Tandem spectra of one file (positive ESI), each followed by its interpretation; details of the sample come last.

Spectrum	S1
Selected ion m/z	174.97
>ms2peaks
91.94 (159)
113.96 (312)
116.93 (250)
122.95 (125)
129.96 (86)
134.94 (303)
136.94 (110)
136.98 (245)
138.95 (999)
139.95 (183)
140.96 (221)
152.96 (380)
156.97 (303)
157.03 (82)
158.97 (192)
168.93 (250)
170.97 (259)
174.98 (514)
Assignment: Likely inorganic or metal-containing ion. (p = 0.65). Retention 13.9 min.

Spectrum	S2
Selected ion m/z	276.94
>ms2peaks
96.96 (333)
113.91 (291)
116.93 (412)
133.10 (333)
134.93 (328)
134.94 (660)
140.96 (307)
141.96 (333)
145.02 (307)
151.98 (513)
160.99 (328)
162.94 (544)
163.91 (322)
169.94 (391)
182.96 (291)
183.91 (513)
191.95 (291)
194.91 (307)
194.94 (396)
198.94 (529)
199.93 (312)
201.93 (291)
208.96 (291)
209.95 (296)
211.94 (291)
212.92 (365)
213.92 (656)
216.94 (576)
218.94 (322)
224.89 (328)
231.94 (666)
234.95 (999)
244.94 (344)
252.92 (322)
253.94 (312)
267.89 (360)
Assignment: Likely inorganic or metal-containing ion. (p = 0.65). Retention 13.9 min.

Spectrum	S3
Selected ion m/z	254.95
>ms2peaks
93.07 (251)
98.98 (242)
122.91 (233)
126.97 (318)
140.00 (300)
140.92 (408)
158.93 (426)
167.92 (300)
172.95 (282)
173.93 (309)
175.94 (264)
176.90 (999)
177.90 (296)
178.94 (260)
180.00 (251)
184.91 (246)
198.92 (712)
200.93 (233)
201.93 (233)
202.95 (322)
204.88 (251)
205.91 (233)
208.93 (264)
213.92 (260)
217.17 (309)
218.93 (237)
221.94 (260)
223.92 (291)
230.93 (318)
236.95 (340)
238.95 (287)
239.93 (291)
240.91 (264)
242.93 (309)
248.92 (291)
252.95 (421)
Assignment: Likely inorganic or metal-containing ion. (p = 0.65). Retention 13.9 min.

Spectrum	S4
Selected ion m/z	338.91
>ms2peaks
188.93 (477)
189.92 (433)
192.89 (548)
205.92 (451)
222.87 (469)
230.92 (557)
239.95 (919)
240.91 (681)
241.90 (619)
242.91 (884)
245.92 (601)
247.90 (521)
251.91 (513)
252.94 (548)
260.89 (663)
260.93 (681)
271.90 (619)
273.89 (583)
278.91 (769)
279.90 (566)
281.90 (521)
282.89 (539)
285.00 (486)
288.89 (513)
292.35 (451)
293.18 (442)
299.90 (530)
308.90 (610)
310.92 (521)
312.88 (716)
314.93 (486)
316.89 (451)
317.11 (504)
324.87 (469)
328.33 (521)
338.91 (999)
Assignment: Likely inorganic or metal-containing ion. (p = 0.65). Retention 13.9 min.

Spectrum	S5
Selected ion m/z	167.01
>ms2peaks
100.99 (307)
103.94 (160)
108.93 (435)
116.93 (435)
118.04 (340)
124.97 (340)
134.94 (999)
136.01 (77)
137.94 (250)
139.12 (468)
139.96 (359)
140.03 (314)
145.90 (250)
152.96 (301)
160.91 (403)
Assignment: Likely inorganic or metal-containing ion. (p = 0.65). Retention 13.9 min.

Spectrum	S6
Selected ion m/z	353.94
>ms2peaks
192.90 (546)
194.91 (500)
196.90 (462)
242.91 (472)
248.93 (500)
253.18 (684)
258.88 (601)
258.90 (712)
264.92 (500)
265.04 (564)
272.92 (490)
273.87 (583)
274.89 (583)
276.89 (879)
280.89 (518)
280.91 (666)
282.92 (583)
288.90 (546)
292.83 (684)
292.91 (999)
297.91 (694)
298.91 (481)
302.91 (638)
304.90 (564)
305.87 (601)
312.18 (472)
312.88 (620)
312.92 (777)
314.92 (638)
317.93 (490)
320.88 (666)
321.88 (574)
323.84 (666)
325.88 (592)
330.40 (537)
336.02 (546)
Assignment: Likely inorganic or metal-containing ion. (p = 0.65). Retention 13.9 min.

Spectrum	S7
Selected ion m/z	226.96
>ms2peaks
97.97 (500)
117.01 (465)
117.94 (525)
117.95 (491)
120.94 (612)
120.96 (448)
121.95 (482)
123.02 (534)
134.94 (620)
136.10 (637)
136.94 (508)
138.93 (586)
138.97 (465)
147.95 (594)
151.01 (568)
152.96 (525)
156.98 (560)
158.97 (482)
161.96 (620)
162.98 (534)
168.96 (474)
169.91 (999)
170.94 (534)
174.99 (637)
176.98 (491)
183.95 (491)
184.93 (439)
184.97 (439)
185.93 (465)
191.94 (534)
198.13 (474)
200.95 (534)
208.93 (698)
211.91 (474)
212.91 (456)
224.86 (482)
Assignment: Likely inorganic or metal-containing ion. (p = 0.65). Retention 14.0 min.

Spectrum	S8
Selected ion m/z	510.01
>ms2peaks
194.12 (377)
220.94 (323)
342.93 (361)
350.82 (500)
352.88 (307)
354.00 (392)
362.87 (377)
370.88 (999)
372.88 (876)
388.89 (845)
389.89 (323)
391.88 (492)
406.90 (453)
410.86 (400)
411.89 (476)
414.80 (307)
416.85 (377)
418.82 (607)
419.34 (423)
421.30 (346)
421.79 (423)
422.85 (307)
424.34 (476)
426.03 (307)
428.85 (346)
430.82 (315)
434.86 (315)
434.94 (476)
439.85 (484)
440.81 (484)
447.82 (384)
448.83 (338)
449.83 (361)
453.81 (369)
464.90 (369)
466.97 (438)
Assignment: Likely inorganic or metal-containing ion. (p = 0.65). Retention 14.0 min.

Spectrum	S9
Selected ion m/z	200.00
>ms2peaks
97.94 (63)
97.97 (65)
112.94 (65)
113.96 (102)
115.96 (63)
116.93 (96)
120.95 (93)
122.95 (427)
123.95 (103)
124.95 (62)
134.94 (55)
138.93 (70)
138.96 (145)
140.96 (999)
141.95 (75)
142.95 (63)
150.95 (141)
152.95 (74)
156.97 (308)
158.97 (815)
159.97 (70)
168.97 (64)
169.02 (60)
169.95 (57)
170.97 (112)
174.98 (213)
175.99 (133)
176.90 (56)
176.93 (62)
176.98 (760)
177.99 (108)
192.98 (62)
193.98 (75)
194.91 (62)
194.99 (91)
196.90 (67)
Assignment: Likely inorganic or metal-containing ion. (p = 0.80). Retention 14.0 min.

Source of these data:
Species: Homo sapiens
Instrument: maXis
Clinical group: cystic fibrosis
Material: sputum
Extract: ethyl acetate then methanol
Method: maXis qTOF, positive mode
Study: 4y longitudinal
